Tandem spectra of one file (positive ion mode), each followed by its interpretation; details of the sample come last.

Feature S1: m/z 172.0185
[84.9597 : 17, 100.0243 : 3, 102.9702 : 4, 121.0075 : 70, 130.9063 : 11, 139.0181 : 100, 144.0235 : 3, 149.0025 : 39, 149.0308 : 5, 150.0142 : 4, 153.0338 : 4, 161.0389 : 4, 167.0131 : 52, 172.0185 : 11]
Likely calcium adduct ion: CaC7H6N3+. (p = 0.71). It comes off at 0.7 min.

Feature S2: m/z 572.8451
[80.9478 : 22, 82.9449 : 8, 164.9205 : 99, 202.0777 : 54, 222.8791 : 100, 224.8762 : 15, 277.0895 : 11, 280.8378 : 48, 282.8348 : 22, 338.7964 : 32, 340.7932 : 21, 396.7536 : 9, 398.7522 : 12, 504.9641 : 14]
Reads as inorganic or metal-containing ion. (p = 0.80). It comes off at 0.7 min.

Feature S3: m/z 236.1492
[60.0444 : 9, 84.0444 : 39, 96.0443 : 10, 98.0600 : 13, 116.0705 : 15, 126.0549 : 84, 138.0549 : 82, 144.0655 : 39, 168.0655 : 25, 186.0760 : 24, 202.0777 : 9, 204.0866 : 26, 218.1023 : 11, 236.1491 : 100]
[M+H]+ of C10H21NO5, probably C[N+](C)(C)C(CCOCC(O)CO)C(=O)[O-]. A better scan would help confirm this. (p = 0.70). It comes off at 0.8 min.
Peak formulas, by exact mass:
  236.1491: C10H22NO5+ (precursor)
  138.0549: C7H8NO2+ (C3H14O3 lost)
  126.0549: C6H8NO2+ (C4H14O3 lost)
  116.0705: C5H10NO2+ (C5H12O3 lost)
  98.0600: C5H8NO+ (C5H14O4 lost)
  96.0443: C5H6NO+ (C5H16O4 lost)
  84.0444: C4H6NO+ (C6H16O4 lost)
  60.0444: C2H6NO+ (C8H16O4 lost)
Chance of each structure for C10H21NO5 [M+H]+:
  0.70 C[N+](C)(C)C(CCOCC(O)CO)C(=O)[O-]
  0.30 something else

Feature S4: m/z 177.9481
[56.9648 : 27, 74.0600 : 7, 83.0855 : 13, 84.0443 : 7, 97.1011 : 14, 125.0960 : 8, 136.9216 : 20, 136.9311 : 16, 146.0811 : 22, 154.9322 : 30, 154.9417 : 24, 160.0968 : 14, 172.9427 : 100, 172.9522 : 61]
Unassigned. It comes off at 0.9 min.

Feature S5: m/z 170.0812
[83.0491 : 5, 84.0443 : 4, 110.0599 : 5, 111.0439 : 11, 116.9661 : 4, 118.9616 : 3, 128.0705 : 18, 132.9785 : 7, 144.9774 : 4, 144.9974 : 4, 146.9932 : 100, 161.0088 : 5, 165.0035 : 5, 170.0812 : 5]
Ion formula C8H12NO3+; adduct and structure open. Some main peaks are unassigned, so the spectrum may be mixed. It comes off at 0.9 min.

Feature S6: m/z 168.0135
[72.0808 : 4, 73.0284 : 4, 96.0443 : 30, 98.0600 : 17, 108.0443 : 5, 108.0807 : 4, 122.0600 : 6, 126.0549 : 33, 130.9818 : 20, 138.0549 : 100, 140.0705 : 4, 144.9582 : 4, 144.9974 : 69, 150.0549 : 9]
Reads as inorganic or metal-containing ion. A better scan would help confirm this. (p = 0.78). It comes off at 1.0 min.

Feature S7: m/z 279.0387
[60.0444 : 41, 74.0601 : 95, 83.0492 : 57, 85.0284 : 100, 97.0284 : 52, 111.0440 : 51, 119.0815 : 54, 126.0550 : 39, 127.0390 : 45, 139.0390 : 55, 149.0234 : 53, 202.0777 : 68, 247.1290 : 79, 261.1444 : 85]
Low-mass fragments fit 139.0390 C7H7O3+, 127.0390 C6H7O3+, 126.0550 C6H8NO2+, 119.0815 C4H11N2O2+, 111.0440 C6H7O2+, 97.0284 C5H5O2+, 85.0284 C4H5O2+, 83.0492 C5H7O+, 74.0601 C3H8NO+, 60.0444 C2H6NO+. It comes off at 1.0 min.

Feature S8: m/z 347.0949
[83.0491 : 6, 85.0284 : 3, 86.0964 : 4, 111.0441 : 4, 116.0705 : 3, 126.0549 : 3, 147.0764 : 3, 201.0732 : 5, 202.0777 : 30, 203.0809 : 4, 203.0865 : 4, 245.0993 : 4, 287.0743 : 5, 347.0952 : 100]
Tentative formulas, best first: C17H17FN2O3P+, score 0.29. Losses from the precursor: C2H4O2 to 287.0743. Low-mass fragments fit 147.0764 C5H11N2O3+, 126.0549 C6H8NO2+, 116.0705 C5H10NO2+, 111.0441 C6H7O2+, 86.0964 C5H12N+, 85.0284 C4H5O2+, 83.0491 C5H7O+. It comes off at 1.6 min.

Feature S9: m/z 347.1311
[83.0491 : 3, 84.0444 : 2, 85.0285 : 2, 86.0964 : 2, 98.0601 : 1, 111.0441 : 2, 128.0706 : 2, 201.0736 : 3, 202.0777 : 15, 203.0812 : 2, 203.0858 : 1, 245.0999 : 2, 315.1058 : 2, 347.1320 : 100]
Losses from the precursor: CH4O to 315.1058, C6H10O4 to 201.0736. Low-mass fragments fit 128.0706 C6H10NO2+, 111.0441 C6H7O2+, 98.0601 C5H8NO+, 86.0964 C5H12N+, 85.0285 C4H5O2+, 84.0444 C4H6NO+, 83.0491 C5H7O+. It comes off at 1.6 min.

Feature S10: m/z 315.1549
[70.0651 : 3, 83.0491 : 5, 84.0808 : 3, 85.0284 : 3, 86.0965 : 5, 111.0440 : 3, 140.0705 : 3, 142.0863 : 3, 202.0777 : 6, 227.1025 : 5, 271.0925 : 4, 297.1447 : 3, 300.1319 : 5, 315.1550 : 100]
Ion formula probably C14H23N2O6+. This ion alone may not settle the call. (p = 0.89). It comes off at 1.6 min.
Peak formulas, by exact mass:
  315.1550: C14H23N2O6+ (precursor)
  300.1319: C13H20N2O6+•
  297.1447: C14H21N2O5+ (H2O lost)
  271.0925: C11H15N2O6+ (C3H8 lost)
  227.1025: C10H15N2O4+ (C4H8O2 lost)
  142.0863: C7H12NO2+ (C7H11NO4 lost)
  140.0705: C7H10NO2+ (C7H13NO4 lost)
  111.0440: C6H7O2+
  86.0965: C5H12N+
  85.0284: C4H5O2+
  84.0808: C5H10N+
  83.0491: C5H7O+
  70.0651: C4H8N+

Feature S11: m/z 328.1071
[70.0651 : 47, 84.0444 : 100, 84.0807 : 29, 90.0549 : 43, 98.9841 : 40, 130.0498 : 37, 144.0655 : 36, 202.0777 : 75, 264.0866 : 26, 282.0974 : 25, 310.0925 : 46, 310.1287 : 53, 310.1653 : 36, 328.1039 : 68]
Low-mass fragments fit 144.0655 C6H10NO3+, 130.0498 C5H8NO3+, 90.0549 C3H8NO2+, 84.0807 C5H10N+, 84.0444 C4H6NO+, 70.0651 C4H8N+. It comes off at 2.1 min.

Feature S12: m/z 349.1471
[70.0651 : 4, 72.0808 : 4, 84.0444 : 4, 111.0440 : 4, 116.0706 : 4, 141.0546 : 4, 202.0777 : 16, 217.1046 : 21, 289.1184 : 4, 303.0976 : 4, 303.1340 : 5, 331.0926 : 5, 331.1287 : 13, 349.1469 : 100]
Losses from the precursor: C5H8O4 to 217.1046. Low-mass fragments fit 141.0546 C7H9O3+, 116.0706 C5H10NO2+, 111.0440 C6H7O2+, 84.0444 C4H6NO+, 72.0808 C4H10N+, 70.0651 C4H8N+. It comes off at 2.2 min.

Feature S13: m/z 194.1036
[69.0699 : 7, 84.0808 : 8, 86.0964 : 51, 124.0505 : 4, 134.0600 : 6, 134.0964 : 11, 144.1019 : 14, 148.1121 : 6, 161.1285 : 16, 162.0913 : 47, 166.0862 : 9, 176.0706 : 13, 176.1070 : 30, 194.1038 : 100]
Ion formula probably C8H12N5O+. This spectrum alone may not be enough to confirm it. It comes off at 2.3 min.

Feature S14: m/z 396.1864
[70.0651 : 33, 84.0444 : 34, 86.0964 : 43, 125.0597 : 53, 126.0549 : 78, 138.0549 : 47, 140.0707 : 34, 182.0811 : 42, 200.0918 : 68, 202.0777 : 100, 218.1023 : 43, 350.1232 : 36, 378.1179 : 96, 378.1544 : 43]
Ion C16H30NO10+, likely [M+H]+ of C16H29NO10; structure open. (p = 0.80). It comes off at 2.5 min.
Peak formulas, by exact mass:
  218.1023: C9H16NO5+ (C7H14O5 lost)
  200.0918: C9H14NO4+ (C7H16O6 lost)
  182.0811: C9H12NO3+
  140.0707: C7H10NO2+
  138.0549: C7H8NO2+
  126.0549: C6H8NO2+
  125.0597: C7H9O2+
  86.0964: C5H12N+
  84.0444: C4H6NO+
  70.0651: C4H8N+

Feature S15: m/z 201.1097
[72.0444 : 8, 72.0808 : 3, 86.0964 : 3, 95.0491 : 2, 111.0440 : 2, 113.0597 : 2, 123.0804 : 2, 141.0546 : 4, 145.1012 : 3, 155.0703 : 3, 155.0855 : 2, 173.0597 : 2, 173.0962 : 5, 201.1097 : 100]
Low-mass fragments fit 155.0703 C8H11O3+, 141.0546 C7H9O3+, 72.0808 C4H10N+. It comes off at 2.5 min.

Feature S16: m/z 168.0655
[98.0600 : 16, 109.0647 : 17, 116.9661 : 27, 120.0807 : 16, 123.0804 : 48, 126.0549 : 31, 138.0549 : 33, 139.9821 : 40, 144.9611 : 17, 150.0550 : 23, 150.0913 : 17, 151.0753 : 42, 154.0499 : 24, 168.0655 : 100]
Ion formula C8H10NO3+; adduct and structure open. (p = 0.99). It comes off at 2.5 min.
Peak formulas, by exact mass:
  168.0655: C8H10NO3+ (precursor)
  154.0499: C7H8NO3+ (CH2 lost)
  150.0550: C8H8NO2+ (H2O lost)
  138.0549: C7H8NO2+ (CH2O lost)
  126.0549: C6H8NO2+ (C2H2O lost)
  109.0647: C7H9O+ (CHNO2 lost)
  98.0600: C5H8NO+ (C3H2O2 lost)

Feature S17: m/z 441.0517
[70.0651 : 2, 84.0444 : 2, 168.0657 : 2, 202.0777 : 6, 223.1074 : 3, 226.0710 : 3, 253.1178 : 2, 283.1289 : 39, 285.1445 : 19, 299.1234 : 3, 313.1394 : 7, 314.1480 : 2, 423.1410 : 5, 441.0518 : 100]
Low-mass fragments fit 168.0657 C8H10NO3+, 84.0444 C4H6NO+, 70.0651 C4H8N+. It comes off at 2.6 min.

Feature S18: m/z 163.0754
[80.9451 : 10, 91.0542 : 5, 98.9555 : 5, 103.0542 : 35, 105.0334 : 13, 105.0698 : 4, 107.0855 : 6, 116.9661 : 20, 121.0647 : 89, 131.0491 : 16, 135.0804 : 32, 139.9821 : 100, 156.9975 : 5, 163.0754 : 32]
Ion formula C10H11O2+; adduct and structure open. (p = 1.00). It comes off at 2.8 min.
Peak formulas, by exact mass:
  163.0754: C10H11O2+ (precursor)
  135.0804: C9H11O+ (CO lost)
  131.0491: C9H7O+ (CH4O lost)
  121.0647: C8H9O+ (C2H2O lost)
  107.0855: C8H11+ (C2O2 lost)
  105.0698: C8H9+ (C2H2O2 lost)
  105.0334: C7H5O+ (C3H6O lost)
  103.0542: C8H7+ (C2H4O2 lost)
  91.0542: C7H7+ (C3H4O2 lost)
Chance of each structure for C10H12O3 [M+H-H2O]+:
  0.18 COC(=O)C(O)Cc1ccccc1
  0.82 something else

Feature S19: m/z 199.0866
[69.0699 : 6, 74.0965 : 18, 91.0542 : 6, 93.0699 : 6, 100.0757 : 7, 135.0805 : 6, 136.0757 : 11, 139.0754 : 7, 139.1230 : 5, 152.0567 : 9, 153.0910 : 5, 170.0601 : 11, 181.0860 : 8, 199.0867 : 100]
Ion formula probably C12H11N2O+. A better scan would help confirm this. It comes off at 2.9 min.

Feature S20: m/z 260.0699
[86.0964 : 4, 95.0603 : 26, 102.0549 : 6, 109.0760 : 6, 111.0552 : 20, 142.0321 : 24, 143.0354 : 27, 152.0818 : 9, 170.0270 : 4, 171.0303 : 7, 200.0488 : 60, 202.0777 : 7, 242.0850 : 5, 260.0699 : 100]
Ion C9H14N3O4S+, likely [M+H]+ of C9H13N3O4S; structure open. (p = 0.72). It comes off at 3.3 min.
Peak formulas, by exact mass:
  260.0699: C9H14N3O4S+ (precursor)
  200.0488: C7H10N3O2S+ (C2H4O2 lost)
  170.0270: C7H8NO2S+ (C2H6N2O2 lost)
  152.0818: C7H10N3O+ (C2H4O3S lost)
  142.0321: C6H8NOS+ (C3H6N2O3 lost)
  111.0552: C5H7N2O+ (C4H7NO3S lost)
  109.0760: C6H9N2+ (C3H5NO4S lost)
  102.0549: C4H8NO2+ (C5H6N2O2S lost)
  95.0603: C5H7N2+ (C4H7NO4S lost)
  86.0964: C5H12N+ (C4H2N2O4S lost)

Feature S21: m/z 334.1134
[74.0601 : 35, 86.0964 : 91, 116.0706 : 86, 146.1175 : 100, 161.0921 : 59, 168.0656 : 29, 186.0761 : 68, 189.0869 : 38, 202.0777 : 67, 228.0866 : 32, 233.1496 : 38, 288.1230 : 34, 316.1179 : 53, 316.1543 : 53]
Ion formula probably C13H20NO9+. A better scan would help confirm this. It comes off at 3.3 min.

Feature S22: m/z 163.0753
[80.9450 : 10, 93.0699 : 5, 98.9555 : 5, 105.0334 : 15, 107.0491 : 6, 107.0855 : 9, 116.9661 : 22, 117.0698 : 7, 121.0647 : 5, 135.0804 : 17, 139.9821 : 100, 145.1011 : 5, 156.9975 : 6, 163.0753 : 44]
Ion formula C10H11O2+; adduct and structure open. A better scan would help confirm this. Some main peaks are unassigned, so the spectrum may be mixed. It comes off at 3.4 min.

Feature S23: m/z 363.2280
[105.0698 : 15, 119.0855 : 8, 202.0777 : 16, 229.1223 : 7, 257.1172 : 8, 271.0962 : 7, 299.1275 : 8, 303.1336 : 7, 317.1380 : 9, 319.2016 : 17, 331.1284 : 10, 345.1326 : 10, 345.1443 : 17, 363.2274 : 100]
Ion formula probably C20H31N2O4+. A better scan would help confirm this. It comes off at 3.7 min.

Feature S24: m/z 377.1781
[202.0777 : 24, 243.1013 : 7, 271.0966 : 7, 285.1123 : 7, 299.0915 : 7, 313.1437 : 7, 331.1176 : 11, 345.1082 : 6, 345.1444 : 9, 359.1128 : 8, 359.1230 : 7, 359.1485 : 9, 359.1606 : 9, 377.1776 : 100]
Ion formula C15H30NaO9+; adduct and structure open. This ion alone may not settle the call. It comes off at 3.7 min.

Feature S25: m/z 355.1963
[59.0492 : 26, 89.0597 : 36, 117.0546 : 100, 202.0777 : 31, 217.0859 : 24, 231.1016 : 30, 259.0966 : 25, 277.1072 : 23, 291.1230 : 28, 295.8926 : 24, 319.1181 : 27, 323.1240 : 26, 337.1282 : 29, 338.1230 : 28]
Low-mass fragments fit 117.0546 C5H9O3+, 89.0597 C4H9O2+, 59.0492 C3H7O+. It comes off at 3.7 min.

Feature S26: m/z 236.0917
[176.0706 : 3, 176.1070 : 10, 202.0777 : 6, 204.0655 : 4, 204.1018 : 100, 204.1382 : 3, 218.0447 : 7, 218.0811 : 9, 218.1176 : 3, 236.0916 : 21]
Ion formula C12H14NO4+; adduct and structure open. It comes off at 3.8 min.

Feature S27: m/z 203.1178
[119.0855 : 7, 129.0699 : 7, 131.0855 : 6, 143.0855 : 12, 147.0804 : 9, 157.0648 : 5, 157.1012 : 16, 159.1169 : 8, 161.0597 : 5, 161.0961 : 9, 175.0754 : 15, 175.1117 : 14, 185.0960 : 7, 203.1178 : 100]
Ion formula C12H15N2O+; adduct and structure open. (p = 0.97). It comes off at 3.9 min.
Peak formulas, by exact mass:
  203.1178: C12H15N2O+ (precursor)
  161.0961: C11H13O+ (CH2N2 lost)
  157.0648: C11H9O+ (CH6N2 lost)
  147.0804: C10H11O+ (C2H4N2 lost)
  143.0855: C11H11+ (CH4N2O lost)
  131.0855: C10H11+ (C2H4N2O lost)
  129.0699: C10H9+ (C2H6N2O lost)
  119.0855: C9H11+ (C3H4N2O lost)

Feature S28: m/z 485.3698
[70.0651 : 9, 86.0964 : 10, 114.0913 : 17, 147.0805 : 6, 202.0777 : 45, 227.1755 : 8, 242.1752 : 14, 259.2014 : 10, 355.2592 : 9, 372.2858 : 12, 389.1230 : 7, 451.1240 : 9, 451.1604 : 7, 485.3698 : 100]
Low-mass fragments fit 114.0913 C6H12NO+, 86.0964 C5H12N+, 70.0651 C4H8N+. It comes off at 4.2 min.

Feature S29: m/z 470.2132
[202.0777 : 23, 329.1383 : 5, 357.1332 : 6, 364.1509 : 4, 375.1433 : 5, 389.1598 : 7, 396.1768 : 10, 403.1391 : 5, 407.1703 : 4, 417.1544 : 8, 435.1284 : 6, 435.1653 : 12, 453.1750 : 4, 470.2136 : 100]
Unassigned. It comes off at 5.1 min.

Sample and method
Source given for the study: environmental samples
Extract: PPL solid-phase extraction
Method: laboratory 19
Material: algae extract 15% in marine DOM
Title: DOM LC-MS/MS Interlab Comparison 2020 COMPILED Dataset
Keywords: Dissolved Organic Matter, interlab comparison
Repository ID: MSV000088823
